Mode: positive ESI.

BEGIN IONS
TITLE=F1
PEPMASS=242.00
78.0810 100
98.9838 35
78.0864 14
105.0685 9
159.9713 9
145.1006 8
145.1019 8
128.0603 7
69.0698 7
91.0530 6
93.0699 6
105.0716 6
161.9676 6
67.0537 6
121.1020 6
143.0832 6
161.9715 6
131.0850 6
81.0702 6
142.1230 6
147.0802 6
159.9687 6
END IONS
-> Formula: undetermined. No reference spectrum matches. Observed at 12.4 min.

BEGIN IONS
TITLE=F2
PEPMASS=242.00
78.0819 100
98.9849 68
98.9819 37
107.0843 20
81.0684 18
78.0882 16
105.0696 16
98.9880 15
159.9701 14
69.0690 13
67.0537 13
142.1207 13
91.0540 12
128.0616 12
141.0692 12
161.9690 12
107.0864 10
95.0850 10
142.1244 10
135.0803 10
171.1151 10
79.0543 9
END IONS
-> Formula: undetermined. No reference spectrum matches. Observed at 12.4 min.

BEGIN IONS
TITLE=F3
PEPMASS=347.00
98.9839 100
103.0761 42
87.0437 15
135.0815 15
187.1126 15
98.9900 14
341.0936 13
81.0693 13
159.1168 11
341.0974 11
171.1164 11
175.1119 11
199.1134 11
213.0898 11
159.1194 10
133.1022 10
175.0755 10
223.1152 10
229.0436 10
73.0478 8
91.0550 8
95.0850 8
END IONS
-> By mass alone: 87.0437 C4H7O2+. Formula: undetermined. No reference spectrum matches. Observed at 12.4 min.

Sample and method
Study organism: Water
Run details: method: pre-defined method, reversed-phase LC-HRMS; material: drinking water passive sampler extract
